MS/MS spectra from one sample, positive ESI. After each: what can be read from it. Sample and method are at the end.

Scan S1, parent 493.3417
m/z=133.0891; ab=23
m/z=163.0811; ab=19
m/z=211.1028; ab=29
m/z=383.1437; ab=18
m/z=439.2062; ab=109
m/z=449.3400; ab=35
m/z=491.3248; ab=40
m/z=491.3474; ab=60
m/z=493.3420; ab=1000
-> Ion formula probably C29H46N2NaO3+. Another ion of the same compound would help confirm this. RT = 8.0 min

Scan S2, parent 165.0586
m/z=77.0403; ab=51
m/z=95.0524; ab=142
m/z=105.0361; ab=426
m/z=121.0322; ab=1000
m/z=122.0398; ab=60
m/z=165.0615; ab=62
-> Losses from the precursor: C2H4O2 to 105.0361. Candidate ion formulas, none certain: C6H13O3S+ 0.58. Top candidate: [M+H]+ of C6H12O3S. Under C6H13O3S+: fragment formulas: 121.0322 C4H9O2S+, 105.0361 C4H9OS+. RT = 5.1 min

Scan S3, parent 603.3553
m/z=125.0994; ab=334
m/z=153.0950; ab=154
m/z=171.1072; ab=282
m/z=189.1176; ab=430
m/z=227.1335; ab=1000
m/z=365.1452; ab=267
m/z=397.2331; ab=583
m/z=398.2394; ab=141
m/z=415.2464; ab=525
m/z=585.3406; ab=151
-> Losses from the precursor: H2O to 585.3406. RT = 5.8 min

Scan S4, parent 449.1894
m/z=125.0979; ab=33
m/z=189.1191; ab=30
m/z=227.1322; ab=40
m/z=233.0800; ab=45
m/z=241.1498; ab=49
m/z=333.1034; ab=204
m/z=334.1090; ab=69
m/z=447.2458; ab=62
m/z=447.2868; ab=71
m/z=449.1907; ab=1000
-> Fragments with one fitting formula: 125.0979 C8H13O+. RT = 5.0 min

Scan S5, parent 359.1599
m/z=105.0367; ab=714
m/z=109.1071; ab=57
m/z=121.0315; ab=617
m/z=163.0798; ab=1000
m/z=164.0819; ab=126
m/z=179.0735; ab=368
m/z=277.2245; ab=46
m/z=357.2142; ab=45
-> Ion formula probably C24H23O3+. Possibly formed in the source. Some main peaks are unassigned, so the spectrum may be mixed. RT = 5.9 min

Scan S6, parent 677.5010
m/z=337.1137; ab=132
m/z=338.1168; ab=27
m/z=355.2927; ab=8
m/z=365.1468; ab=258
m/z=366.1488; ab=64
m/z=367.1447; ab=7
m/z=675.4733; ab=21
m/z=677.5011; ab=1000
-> Ion formula probably C40H69O8+. Another ion of the same compound would help confirm this. RT = 7.7 min

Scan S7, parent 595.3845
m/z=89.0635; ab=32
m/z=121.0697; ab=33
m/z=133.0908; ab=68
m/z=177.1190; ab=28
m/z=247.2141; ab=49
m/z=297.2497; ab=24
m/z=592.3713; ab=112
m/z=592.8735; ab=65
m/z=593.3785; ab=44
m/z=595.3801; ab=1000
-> Ion formula probably C31H56NaO9+. This scan alone may not settle the call. RT = 7.0 min

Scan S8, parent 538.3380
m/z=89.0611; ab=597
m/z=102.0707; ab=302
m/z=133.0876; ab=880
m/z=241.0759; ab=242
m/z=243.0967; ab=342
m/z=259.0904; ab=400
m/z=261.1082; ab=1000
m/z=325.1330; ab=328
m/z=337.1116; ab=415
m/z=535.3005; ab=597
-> Fragments with one fitting formula: 89.0611 C4H9O2+. RT = 4.0 min

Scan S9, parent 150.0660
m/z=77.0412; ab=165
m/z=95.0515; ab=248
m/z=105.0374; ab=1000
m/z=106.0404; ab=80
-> C7H8N3O+; most likely C7H7N3O as [M+H]+. No structure assigned. Some main peaks are unassigned, so the spectrum may be mixed. RT = 3.7 min

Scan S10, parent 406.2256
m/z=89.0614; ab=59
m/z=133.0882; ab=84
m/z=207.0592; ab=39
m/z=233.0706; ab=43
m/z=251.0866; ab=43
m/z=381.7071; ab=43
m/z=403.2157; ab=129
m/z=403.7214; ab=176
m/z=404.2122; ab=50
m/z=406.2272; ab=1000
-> Fragments with one fitting formula: 89.0614 C4H9O2+. RT = 3.6 min

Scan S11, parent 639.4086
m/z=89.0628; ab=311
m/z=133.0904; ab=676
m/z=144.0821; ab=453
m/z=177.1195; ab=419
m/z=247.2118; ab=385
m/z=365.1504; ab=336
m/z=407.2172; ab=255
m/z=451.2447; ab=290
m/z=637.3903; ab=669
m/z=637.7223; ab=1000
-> Ion formula probably C33H60NaO10+. This scan alone may not settle the call. RT = 6.8 min

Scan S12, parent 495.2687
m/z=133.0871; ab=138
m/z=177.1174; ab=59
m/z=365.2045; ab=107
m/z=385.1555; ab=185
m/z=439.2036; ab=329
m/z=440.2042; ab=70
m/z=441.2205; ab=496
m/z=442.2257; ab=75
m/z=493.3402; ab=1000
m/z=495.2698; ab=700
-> Ion formula probably C30H40O4P+. This scan alone may not settle the call. RT = 8.0 min

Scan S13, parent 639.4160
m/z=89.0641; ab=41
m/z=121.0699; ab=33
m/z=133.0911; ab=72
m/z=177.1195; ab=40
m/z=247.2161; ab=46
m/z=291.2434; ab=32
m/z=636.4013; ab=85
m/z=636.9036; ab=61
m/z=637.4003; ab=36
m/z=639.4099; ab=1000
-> Ion formula probably C33H60NaO10+. This scan alone may not settle the call. RT = 7.0 min

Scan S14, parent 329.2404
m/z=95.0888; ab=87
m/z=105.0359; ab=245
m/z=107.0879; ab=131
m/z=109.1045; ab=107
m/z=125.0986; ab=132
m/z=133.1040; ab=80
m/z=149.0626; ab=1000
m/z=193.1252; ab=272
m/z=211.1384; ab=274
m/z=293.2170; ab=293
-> Losses from the precursor: 2 H2O to 293.2170. RT = 5.0 min

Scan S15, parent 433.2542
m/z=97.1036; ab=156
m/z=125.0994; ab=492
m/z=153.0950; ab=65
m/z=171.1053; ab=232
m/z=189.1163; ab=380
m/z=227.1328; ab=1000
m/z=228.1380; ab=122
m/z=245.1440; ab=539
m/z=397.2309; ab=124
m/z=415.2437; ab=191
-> Losses from the precursor: H2O to 415.2437, 2 H2O to 397.2309. RT = 4.9 min

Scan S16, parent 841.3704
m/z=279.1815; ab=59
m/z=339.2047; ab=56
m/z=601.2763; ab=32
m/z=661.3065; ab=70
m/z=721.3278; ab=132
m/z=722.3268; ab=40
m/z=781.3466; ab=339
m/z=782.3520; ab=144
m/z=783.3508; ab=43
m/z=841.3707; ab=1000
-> Losses from the precursor: C2H4O2 to 781.3466, C6H12O6 to 661.3065. RT = 5.7 min

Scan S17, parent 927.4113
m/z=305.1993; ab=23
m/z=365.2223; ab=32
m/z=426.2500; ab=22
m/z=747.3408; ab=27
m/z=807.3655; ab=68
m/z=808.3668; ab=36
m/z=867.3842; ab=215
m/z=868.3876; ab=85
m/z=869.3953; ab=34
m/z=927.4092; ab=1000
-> Losses from the precursor: C2H4O2 to 867.3842, C6H12O6 to 747.3408. RT = 5.8 min

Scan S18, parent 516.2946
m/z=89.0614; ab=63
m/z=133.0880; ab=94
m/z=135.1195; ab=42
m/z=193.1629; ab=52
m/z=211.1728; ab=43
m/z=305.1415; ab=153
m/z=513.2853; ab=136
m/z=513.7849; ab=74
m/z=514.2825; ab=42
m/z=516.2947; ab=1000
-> [M+H]+ of C26H45NO7S; a weak lead is Taurocholic acid, CC(CCC(=O)NCCS(=O)(=O)O)C1CCC2C3C(O)CC4CC(O)CCC4(C)C3CC(O)C12C or something close to it. This scan alone may not settle the call. RT = 3.9 min.
Peaks: 516.2947 = C26H46NO7S+ (precursor) | 305.1415 = C14H25O5S+

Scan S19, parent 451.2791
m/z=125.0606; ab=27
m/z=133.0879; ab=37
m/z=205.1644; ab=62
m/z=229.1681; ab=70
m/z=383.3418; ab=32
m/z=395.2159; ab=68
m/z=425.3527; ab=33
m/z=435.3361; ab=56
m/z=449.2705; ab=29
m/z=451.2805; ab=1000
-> Ion formula probably C27H40NaO4+. Another ion of the same compound would help confirm this. RT = 7.8 min

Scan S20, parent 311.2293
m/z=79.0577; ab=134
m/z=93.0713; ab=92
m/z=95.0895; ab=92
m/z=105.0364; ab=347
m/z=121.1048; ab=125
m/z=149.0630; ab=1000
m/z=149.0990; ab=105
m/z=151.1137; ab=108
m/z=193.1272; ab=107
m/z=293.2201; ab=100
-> Losses from the precursor: H2O to 293.2201. Fragments with one fitting formula: 93.0713 C7H9+. RT = 4.9 min

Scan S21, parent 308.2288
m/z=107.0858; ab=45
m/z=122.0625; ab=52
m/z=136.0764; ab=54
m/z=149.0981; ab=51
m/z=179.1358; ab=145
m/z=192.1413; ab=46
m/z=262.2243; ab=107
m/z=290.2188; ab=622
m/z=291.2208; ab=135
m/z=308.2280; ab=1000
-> Losses from the precursor: H2O to 290.2188, CH2O2 to 262.2243. RT = 4.2 min

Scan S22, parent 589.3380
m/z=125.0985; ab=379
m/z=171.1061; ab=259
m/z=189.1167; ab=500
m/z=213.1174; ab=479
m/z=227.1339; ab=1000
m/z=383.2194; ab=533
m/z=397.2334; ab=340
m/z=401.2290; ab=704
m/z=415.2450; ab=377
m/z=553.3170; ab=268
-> Losses from the precursor: 2 H2O to 553.3170. RT = 5.6 min

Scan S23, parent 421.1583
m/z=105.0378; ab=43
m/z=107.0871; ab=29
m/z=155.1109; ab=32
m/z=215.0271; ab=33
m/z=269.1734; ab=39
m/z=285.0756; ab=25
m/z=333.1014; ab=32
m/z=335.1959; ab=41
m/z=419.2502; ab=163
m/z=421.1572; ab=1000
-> Fragments with one fitting formula: 107.0871 C8H11+. RT = 4.5 min

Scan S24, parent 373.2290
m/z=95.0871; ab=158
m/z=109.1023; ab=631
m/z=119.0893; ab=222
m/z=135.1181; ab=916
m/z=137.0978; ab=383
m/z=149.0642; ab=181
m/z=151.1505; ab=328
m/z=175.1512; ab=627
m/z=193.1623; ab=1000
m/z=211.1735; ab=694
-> Losses from the precursor: C6H10O5 to 211.1735. Fragments with one fitting formula: 135.1181 C10H15+, 109.1023 C8H13+, 95.0871 C7H11+. RT = 3.6 min

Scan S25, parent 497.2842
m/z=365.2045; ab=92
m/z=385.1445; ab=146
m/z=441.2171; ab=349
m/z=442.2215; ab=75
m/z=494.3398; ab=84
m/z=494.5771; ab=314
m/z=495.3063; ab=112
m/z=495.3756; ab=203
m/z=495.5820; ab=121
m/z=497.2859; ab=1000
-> Ion formula probably C24H41N4O5S+. This scan alone may not settle the call. RT = 8.2 min

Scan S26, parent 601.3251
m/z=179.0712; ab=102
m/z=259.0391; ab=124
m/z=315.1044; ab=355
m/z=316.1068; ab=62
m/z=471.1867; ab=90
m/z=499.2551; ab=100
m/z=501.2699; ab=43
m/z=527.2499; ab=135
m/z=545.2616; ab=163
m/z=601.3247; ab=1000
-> Losses from the precursor: C4H8 to 545.2616. Candidate ion formulas, none certain: C30H49O12+ 0.09. RT = 8.2 min

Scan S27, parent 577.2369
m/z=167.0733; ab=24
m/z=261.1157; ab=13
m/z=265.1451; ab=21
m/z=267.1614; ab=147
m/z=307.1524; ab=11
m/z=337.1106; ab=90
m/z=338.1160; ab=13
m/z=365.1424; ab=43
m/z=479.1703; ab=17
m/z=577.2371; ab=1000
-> Candidate ion formulas, none certain: C27H37N4O8S+ 0.23. RT = 3.5 min

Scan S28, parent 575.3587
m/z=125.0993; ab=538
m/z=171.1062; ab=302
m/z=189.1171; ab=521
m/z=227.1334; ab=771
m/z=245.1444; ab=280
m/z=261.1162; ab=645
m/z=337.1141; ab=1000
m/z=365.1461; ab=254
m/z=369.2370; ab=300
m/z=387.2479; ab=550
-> Unknown. RT = 5.7 min

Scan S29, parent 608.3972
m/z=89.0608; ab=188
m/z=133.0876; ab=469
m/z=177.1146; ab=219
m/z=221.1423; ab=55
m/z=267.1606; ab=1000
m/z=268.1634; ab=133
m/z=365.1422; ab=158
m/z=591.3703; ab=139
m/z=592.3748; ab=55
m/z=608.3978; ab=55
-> Losses from the precursor: NH3 to 591.3703. Fragments with one fitting formula: 89.0608 C4H9O2+. RT = 3.4 min

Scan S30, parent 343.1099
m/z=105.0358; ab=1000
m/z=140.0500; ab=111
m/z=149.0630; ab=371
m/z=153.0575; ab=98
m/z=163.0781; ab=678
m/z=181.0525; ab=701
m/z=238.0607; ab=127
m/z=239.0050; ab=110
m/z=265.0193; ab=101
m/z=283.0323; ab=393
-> Candidate ion formulas, none certain: C18H19N2O3S+ 0.27. RT = 3.7 min

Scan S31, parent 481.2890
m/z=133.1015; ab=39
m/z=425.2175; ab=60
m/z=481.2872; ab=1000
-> Ion formula probably C32H37N2O2+. This scan alone may not settle the call. RT = 8.2 min

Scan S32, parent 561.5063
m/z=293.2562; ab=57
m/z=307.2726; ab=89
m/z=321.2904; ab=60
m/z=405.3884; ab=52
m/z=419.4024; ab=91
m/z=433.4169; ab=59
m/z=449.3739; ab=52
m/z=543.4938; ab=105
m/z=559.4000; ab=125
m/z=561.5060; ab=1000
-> Losses from the precursor: H2O to 543.4938. RT = 6.8 min

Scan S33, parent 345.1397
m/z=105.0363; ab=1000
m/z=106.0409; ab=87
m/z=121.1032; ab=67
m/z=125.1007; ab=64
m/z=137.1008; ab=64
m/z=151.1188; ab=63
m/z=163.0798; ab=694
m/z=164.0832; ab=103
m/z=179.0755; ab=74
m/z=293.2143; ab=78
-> Fragments with one fitting formula: 121.1032 C9H13+. RT = 5.0 min

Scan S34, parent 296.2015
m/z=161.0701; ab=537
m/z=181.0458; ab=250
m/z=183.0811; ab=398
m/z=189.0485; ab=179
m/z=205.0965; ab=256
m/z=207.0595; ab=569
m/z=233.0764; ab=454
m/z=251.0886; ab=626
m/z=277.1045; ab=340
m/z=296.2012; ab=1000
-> No confident match or formula. RT = 7.6 min

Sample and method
Source: Homo sapiens
MS platform: maXis
Preparation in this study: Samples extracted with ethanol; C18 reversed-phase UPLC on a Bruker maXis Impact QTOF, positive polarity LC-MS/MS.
Sample: method: C18 RP-UPLC maXis Impact positive mode; material: skin swab; clinical group: healthy late preterm infant
Tags: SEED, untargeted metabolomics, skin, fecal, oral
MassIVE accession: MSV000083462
